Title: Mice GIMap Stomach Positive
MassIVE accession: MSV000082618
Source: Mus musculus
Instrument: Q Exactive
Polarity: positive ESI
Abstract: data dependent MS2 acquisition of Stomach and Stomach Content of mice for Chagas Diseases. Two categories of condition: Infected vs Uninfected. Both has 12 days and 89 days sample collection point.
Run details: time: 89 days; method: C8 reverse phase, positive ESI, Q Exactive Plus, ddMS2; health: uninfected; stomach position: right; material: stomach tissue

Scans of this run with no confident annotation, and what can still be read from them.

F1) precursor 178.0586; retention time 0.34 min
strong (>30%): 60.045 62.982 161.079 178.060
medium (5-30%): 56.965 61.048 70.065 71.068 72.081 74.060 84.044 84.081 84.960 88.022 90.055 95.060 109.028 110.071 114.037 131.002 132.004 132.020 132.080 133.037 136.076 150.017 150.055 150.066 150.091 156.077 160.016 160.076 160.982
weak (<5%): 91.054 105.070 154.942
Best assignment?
Composition C6H9N3NaO2+; not identified further. This scan alone may not settle the call.

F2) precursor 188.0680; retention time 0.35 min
strong (>30%): 70.065 [C4H8N+] 72.081 84.081 [C5H10N+] 188.068 [C9H11NNaO2+ (precursor)]
medium (5-30%): 56.050 [C3H6N+] 60.044 [C2H6NO+] 71.069 82.065 [C5H8N+] 84.045 [C4H6NO+] 86.096 100.076 [C5H10NO+] 113.000 114.092 129.102 130.086 142.086 142.123 146.060 [C9H8NO+] 171.149 175.119
weak (<5%): 55.054 [C4H7+] 58.065 [C3H8N+] 74.060 [C3H8NO+] 81.034 [C5H5O+] 86.060 [C4H8NO+] 88.039 [C3H6NO2+] 102.055 [C4H8NO2+] 110.060 [C6H8NO+] 114.004 116.071 [C5H10NO2+] 124.037 [C4H7NNaO2+] 128.070 [C6H10NO2+] 144.014 147.113 169.985 170.118
Which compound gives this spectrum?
Composition C9H11NNaO2+; not identified further. This ion alone may not settle the call. Confidence 0.98.

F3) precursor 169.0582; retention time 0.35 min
strong (>30%): 151.048 [C5H8N2NaO2+] 152.032 [C5H7NNaO3+]
medium (5-30%): 67.054 [C5H7+] 70.065 [C4H8N+] 72.044 [C3H6NO+] 81.070 95.085 121.084 123.080 124.037 [C4H7NNaO2+] 125.071 126.030 141.041 151.087 152.010 152.070 169.059 [C5H10N2NaO3+ (precursor)]
weak (<5%): 71.049 [C4H7O+] 79.054 84.044 [C4H6NO+] 95.049 95.060 96.019 98.035 98.060 99.055 109.065 109.101 110.060 123.091 136.997 141.066 141.102 151.001 151.074 154.942
Best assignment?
[M+Na]+ of C5H10N2O3; best candidate, uncertain: Glutamine, NC(=O)CCC(N)C(=O)O. Class: Carboxylic acids and derivatives. Confidence 0.51.
Structure candidates for C5H10N2O3 [M+Na]+, most likely first: 0.51 Glutamine, NC(=O)CCC(N)C(=O)O; 0.05 Isoglutamine, NC(=O)C(N)CCC(=O)O; 0.44 none of these
